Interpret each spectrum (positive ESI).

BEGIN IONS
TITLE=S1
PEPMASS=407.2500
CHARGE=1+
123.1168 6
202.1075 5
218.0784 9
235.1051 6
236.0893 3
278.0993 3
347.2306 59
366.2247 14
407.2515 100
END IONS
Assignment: Neutral losses: C2H4O2 to 347.2306. Low-mass fragments fit 123.1168 C9H15+. Formula candidates: C17H35N4O7+ 0.23. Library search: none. Elutes at 4.6 min.

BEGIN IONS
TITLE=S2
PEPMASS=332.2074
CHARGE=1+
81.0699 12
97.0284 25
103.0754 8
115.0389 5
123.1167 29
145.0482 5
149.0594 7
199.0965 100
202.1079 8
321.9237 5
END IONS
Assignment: Formula candidates: C16H30NO6+ 0.73. Assuming C16H30NO6+: main product ions: 202.1079 C9H16NO4+, 199.0965 C10H15O4+, 149.0594 C9H9O2+, 123.1167 C9H15+, 115.0389 C5H7O3+, 103.0754 C5H11O2+, 97.0284 C5H5O2+, 81.0699 C6H9+. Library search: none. Elutes at 4.6 min.

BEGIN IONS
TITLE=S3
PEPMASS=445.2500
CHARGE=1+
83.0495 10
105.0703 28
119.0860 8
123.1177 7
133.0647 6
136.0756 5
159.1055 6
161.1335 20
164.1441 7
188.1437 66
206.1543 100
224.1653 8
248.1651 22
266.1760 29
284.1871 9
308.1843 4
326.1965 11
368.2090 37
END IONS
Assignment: Low-mass fragments fit 164.1441 C11H18N+, 161.1335 C12H17+, 123.1177 C9H15+, 119.0860 C9H11+, 105.0703 C8H9+, 83.0495 C5H7O+. No formula scored well. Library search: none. Elutes at 4.6 min.

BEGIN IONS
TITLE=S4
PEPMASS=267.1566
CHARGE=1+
76.1074 5
93.0696 6 C7H9+
95.0856 10 C7H11+
98.9030 6
109.1011 5 C8H13+
113.0596 6 C6H9O2+
137.0962 6 C9H13O+
154.8033 5
155.0312 41 C5H8NaO4+
236.8908 6
238.9112 5
249.1852 9
253.0717 13
267.1566 100 precursor
END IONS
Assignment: Ion C13H24NaO4+, likely [M+Na]+ of C13H24O4; structure open. Estimated probability 0.79. Elutes at 4.7 min.
Possible structures for C13H24O4 [M+Na]+ (probability): Brassylic acid, O=C(O)CCCCCCCCCCCC(=O)O, p=0.21; 12-methoxy-12-oxododecanoic acid, COC(=O)CCCCCCCCCCC(=O)O, p=0.07; octan-2-yl 2-acetyloxypropanoate, CCCCCCC(C)OC(=O)C(C)OC(C)=O, p=0.05; other, p=0.67

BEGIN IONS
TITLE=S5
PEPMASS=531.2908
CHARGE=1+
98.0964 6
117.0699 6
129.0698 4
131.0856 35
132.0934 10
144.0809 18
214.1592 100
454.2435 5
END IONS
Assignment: Low-mass fragments fit 144.0809 C10H10N+, 131.0856 C10H11+, 117.0699 C9H9+, 98.0964 C6H12N+. Formula candidates: C25H43N2O10+ 0.30. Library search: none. Elutes at 4.7 min.

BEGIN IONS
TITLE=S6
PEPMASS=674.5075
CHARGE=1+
99.0805 6 C6H11O+
115.0753 18 C6H11O2+
117.0910 100 C6H13O2+
157.1199 4
175.1327 45 C9H19O3+
183.1295 4
233.1758 8 C12H25O4+
258.8381 4
END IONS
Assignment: Likely PPG (11), CC(O)COC(C)COC(C)COC(C)COC(C)COC(C)COC(C)COC(C)COC(C)COC(C)COC(C)CO (C33H68O12, [M+NH4]+). Estimated probability 0.71. Elutes at 4.8 min.
Possible structures for C33H68O12 [M+NH4]+ (probability): PPG (11), CC(O)COC(C)COC(C)COC(C)COC(C)COC(C)COC(C)COC(C)COC(C)COC(C)COC(C)CO, p=0.71; other, p=0.29

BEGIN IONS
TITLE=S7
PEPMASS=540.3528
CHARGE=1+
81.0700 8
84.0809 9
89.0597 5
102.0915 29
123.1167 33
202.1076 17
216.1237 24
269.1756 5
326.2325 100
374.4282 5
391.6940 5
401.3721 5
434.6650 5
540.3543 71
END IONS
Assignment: Formula candidates: C29H50NO8+ 0.69. Assuming C29H50NO8+: fragment formulas: 326.2325 C18H32NO4+, 269.1756 C15H25O4+, 216.1237 C10H18NO4+, 202.1076 C9H16NO4+, 123.1167 C9H15+, 102.0915 C5H12NO+, 84.0809 C5H10N+, 81.0700 C6H9+. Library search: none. Elutes at 4.8 min.

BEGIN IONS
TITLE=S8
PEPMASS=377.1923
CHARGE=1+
81.0701 18 C6H9+
83.0492 24 C5H7O+
83.0858 15 C6H11+
84.0445 100 C4H6NO+
86.0602 30 C4H8NO+
97.1010 7 C7H13+
107.0856 35 C8H11+
112.0883 20
115.0390 42 C5H7O3+
122.1090 49
123.1168 65 C9H15+
124.0758 13 C7H10NO+
125.0962 87 C8H13O+
139.1120 14 C9H15O+
140.1196 24
170.1178 41 C9H16NO2+
377.1910 8 precursor
END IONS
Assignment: Tentative composition C16H29N2O8+. This spectrum alone may not be enough to confirm it. Estimated probability 0.63. Elutes at 4.9 min.

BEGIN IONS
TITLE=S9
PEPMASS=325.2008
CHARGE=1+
111.0442 5 C6H7O2+
153.0547 6 C8H9O3+
181.0495 7 C9H9O4+
191.1069 6 C12H15O2+
209.1174 95 C12H17O3+
237.1123 100 C13H17O4+ (C5H12O lost)
269.1382 25 C14H21O5+ (C4H8 lost)
293.1747 12 C17H25O4+ (CH4O lost)
325.1994 5 precursor
END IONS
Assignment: Ion C18H29O5+, likely [M+H]+ of C18H28O5; structure open. Estimated probability 0.84. Elutes at 5.1 min.

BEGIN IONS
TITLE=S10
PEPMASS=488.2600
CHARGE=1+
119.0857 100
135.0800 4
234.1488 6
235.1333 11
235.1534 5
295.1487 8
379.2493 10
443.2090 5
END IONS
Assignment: Low-mass fragments fit 119.0857 C9H11+. Formula candidates: C22H38N3O9+ 0.31. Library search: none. Elutes at 5.1 min.

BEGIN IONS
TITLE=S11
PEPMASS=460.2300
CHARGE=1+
107.0856 5 C8H11+
118.0499 12
119.0856 100 C9H11+
135.0804 13 C9H11O+
379.2482 9
END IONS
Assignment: Tentative composition C25H34NO7+. Estimated probability 0.77. Elutes at 5.1 min.

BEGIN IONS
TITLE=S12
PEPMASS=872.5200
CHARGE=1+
81.0704 18 C6H9+
86.0966 43 C5H12N+
93.0700 5 C7H9+
95.0854 14 C7H11+
109.1014 4 C8H13+
146.9819 100 C2H5NaO4P+
184.0734 15
599.5011 14
621.4858 66
687.6306 21
745.4791 35
804.5526 93
END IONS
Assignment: Tentative composition C43H80NNaO13P+. This ion alone may not settle the call. Estimated probability 0.61. Elutes at 5.2 min.

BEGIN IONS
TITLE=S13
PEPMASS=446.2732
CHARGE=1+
95.0853 7 C7H11+
101.0599 6 C5H9O2+
101.8851 5
111.0440 9 C6H7O2+
123.1164 9 C9H15+
151.0744 7 C9H11O2+
158.2051 6
197.0807 50 C10H13O4+
215.1281 42 C11H19O4+
221.1895 11 C15H25O+
290.2221 14
317.2336 7 C17H33O5+
374.2794 8
375.2028 6 C18H31O8+ (C4H9N lost)
401.0108 7
401.2921 10
427.0887 6
429.2487 100 C22H37O8+ (NH3 lost)
END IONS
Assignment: Ion C22H40NO8+, likely [M+NH4]+ of C22H36O8; structure open. A better scan would help confirm this. Estimated probability 0.77. Elutes at 5.2 min.
Possible structures for C22H36O8 [M+NH4]+ (probability): CC1(C)COC(=O)CCCCC(=O)OCC(C)(C)COC(=O)CCCCC(=O)OC1, p=0.46; other, p=0.54

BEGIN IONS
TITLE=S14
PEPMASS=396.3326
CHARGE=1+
85.1013 23 C6H13+
89.0598 100 C4H9O2+
133.0859 58 C6H13O3+
151.0962 4 C6H15O4+
177.1120 12 C8H17O4+
190.1586 4 C13H20N+
217.1694 7
229.2165 7
236.1646 9
239.1488 23 C10H23O6+
263.1747 14
281.1854 7
379.3057 34 C20H43O6+ (NH3 lost)
END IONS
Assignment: Tentatively 2-[2-[2-[2-(2-decoxyethoxy)ethoxy]ethoxy]ethoxy]ethanol, CCCCCCCCCCOCCOCCOCCOCCOCCO or a related isomer (C20H42O6, [M+NH4]+). Likely class: Organooxygen compounds. Estimated probability 0.50. Elutes at 5.2 min.
Possible structures for C20H42O6 [M+NH4]+ (probability): 2-[2-[2-[2-(2-decoxyethoxy)ethoxy]ethoxy]ethoxy]ethanol, CCCCCCCCCCOCCOCCOCCOCCOCCO, p=0.50; CCCCC(C)CCCCOCCOCCOCCOCCOCCO, p=0.06; CCCCCCC(C)CCOCCOCCOCCOCCOCCO, p=0.05; CC(C)CCCCCCCOCCOCCOCCOCCOCCO, p=0.04; CCCCCC(C)CCCOCCOCCOCCOCCOCCO, p=0.04; other, p=0.31

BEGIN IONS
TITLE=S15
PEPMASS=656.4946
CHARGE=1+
81.0701 10 C6H9+
97.0650 4 C6H9O+
99.0804 33 C6H11O+
101.0962 12 C6H13O+
115.0754 35 C6H11O2+
117.0911 15 C6H13O2+
157.1223 100 C9H17O2+
175.1329 5 C9H19O3+
215.1648 9 C12H23O3+
447.3471 8
END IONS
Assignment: Ion C33H70NO11+, likely [M+NH4]+ of C33H66O11; structure open. Estimated probability 0.87. Elutes at 5.3 min.
Possible structures for C33H66O11 [M+NH4]+ (probability): C=CCOCC(C)OCC(C)OCC(C)OCC(C)OCC(C)OCC(C)OCC(C)OCC(C)OCC(C)OCC(C)O (in silico), p=0.15; C=CCOC(C)COC(C)COC(C)COC(C)COC(C)COC(C)COC(C)COC(C)COC(C)COC(C)CO (in silico), p=0.05; other, p=0.80

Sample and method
Sample origin: Zea mays
Acquired on: Q-Exactive
Preparation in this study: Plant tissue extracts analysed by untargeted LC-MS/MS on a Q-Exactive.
This injection: material: root; time: time point T4; treatment: uninoculated control
Project: Corn Time Laps II
